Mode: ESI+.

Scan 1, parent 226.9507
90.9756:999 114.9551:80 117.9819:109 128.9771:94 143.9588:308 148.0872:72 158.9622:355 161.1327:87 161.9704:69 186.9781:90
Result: Reads as salt cluster ion (C3HO4F3Na3+). Observed at 840 s.

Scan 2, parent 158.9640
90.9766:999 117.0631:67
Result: Reads as salt cluster ion (C2H2O4Na3+). This scan alone may not settle the call. Observed at 843 s.

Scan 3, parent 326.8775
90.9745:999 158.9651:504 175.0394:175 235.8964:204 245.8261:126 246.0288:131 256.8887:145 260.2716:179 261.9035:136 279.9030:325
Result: Likely inorganic or metal-containing ion. Observed at 851 s.

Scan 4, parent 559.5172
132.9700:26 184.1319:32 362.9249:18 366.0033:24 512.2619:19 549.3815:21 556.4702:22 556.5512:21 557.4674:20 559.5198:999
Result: Best ion formula, uncertain: C34H68N2NaO2+. Another ion of the same compound would help confirm this. Observed at 859 s.

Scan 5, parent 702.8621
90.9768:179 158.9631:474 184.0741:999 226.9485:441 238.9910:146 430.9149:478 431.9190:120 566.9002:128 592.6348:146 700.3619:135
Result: Reads as salt cluster ion (C10H6O16F6Na9+). This scan alone may not settle the call. Observed at 880 s.

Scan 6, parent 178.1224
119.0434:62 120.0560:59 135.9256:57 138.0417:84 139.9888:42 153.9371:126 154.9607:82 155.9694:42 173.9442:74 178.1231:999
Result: Best ion formula, uncertain: C11H16NO+. Observed at 881 s.

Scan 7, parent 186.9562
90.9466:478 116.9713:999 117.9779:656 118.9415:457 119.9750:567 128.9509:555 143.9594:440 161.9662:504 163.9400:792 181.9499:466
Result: Likely inorganic or metal-containing ion. Observed at 897 s.

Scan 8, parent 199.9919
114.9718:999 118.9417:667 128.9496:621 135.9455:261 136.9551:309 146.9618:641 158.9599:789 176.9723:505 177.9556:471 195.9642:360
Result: Likely inorganic or metal-containing ion. Observed at 898 s.

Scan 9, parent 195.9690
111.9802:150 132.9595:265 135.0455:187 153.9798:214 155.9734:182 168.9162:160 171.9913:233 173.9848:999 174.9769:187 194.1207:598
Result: Likely inorganic or metal-containing ion. Observed at 899 s.

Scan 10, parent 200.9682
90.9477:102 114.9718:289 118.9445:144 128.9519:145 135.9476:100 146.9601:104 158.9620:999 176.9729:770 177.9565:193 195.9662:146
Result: Likely inorganic or metal-containing ion. Observed at 900 s.

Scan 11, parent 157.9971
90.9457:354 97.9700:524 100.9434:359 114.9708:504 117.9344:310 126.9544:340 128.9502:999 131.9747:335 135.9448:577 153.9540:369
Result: Likely inorganic or metal-containing ion. Observed at 901 s.

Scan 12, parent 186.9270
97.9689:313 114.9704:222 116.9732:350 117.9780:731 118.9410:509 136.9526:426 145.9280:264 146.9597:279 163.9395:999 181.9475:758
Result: Likely inorganic or metal-containing ion. Observed at 901 s.

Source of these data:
Source: Mus musculus
Instrument: maXis
Preparation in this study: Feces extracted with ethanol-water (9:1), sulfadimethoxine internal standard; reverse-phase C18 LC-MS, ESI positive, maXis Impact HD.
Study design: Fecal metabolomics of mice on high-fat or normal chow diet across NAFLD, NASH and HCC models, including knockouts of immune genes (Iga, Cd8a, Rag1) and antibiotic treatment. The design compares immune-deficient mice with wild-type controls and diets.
Sample metadata: genotype: Cd8a knockout; method: reverse phase C18, ESI positive, maXis Impact HD; time: 4 months; treatment: high-fat diet; antibiotics: none; extract: ethanol-water (9:1); health: FVB NASH driven HCC, CD8ko; strain: FVB; material: feces
Dataset: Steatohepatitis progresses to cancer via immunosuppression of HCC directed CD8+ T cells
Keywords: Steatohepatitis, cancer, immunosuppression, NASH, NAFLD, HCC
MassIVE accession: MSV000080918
